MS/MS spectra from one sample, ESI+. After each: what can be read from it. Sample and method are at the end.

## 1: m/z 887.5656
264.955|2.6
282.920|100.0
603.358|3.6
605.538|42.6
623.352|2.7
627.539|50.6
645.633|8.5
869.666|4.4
Ion formula probably C47H84O13P+. RT = 50.6 min

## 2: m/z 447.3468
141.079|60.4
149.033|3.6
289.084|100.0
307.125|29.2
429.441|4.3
Ion formula probably C28H47O4+. A better scan would help confirm this. Much of the strong signal is not assigned to this ion. RT = 50.7 min

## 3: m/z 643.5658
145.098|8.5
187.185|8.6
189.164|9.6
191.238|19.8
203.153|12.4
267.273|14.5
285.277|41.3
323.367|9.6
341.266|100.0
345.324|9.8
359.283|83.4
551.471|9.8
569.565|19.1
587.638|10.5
Ion formula probably C42H75O4+. A better scan would help confirm this. RT = 50.9 min

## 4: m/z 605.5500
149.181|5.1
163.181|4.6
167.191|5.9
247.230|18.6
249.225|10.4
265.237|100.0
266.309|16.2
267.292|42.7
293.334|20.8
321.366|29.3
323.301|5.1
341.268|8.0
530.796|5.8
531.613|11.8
The ion is C39H73O4+. A better scan would help confirm this. RT = 50.9 min

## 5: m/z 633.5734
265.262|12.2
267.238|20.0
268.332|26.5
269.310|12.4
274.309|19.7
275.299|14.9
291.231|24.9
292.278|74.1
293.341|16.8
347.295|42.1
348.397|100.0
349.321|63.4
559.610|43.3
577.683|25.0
The ion is C41H75O4+. What was isolated is the M+2 isotope of that ion. RT = 51.1 min

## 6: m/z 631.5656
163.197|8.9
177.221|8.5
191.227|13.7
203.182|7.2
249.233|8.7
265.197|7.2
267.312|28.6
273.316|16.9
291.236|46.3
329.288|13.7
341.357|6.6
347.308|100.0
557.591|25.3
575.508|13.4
Ion formula probably C41H75O4+. A better scan would help confirm this. RT = 51.1 min

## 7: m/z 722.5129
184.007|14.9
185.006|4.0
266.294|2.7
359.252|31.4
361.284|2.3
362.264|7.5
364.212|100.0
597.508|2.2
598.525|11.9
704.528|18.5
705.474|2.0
The ion is C41H73NO7P+. A better scan would help confirm this. RT = 51.2 min

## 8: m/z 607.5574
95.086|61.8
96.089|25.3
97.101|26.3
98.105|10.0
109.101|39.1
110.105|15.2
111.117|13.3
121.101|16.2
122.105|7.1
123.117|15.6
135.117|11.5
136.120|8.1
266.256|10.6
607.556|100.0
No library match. Formula: undetermined. Small ions: 109.101 C8H13+, 97.101 C7H13+, 95.086 C7H11+. RT = 51.2 min

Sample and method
Sample origin: Homo sapiens
Instrument: LTQ Orbitrap Velos
Study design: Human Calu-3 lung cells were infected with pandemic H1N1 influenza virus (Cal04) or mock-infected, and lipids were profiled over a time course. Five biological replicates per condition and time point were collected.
Run details: time: 36 h; extract: MPLEx chloroform/methanol, organic phase (lipids); material: cultured lung cells, lipid extract; treatment: mock infection; strain: Calu-3; method: lipidomics LC-MS/MS, positive mode, C18 column, LTQ Orbitrap Velos
Data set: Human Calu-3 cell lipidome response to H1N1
